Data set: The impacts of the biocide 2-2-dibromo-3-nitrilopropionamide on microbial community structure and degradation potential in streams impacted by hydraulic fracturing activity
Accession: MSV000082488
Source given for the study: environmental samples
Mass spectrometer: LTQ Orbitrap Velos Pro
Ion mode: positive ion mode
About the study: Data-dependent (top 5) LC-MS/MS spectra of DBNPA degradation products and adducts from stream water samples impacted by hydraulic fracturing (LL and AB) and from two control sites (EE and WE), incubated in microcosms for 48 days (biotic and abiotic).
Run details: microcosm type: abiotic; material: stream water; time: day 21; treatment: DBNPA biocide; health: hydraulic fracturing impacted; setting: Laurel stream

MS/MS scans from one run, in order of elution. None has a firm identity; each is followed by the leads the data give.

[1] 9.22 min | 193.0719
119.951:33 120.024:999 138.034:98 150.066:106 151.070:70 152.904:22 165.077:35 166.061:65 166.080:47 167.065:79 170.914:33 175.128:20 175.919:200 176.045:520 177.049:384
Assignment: Likely formula C8H8N4O2 ([M+H]+, ion C8H9N4O2+). Much of the strong signal is not assigned to this ion.

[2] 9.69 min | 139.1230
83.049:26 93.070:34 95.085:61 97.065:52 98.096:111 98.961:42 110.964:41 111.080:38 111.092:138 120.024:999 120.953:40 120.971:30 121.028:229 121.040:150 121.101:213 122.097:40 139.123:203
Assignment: Likely formula C8H14N2 ([M+H]+, ion C8H15N2+). Much of the strong signal is not assigned to this ion.

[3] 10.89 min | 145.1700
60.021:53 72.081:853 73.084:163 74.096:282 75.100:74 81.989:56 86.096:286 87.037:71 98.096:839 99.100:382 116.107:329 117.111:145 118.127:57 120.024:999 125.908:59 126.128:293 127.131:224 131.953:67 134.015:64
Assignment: Likely formula C8H20N2 ([M+H]+, ion C8H21N2+). Much of the strong signal is not assigned to this ion.

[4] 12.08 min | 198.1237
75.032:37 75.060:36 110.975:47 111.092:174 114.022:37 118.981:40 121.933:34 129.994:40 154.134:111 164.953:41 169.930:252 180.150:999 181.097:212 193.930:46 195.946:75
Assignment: Best ion formula, uncertain: C9H16N3O2+. Much of the strong signal is not assigned to this ion.

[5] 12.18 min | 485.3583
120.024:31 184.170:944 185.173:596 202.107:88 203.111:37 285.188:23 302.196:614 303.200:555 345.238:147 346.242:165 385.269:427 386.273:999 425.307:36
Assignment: Best ion formula, uncertain: C26H49N2O6+. Much of the strong signal is not assigned to this ion.

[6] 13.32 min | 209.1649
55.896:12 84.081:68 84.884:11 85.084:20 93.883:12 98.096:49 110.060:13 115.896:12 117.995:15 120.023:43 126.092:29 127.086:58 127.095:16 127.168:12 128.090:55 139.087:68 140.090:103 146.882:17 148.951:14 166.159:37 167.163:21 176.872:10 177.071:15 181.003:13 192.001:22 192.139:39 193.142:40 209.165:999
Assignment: Likely formula C12H20N2O ([M+H]+, ion C12H21N2O+).

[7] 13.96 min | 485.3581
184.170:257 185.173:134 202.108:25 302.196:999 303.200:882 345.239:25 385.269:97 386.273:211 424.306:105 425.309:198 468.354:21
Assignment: Best ion formula, uncertain: C26H49N2O6+. Much of the strong signal is not assigned to this ion.

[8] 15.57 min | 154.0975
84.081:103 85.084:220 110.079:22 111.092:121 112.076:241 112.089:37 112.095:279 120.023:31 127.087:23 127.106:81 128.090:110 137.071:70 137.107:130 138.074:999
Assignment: Best ion formula, uncertain: C7H12N3O+. Much of the strong signal is not assigned to this ion.
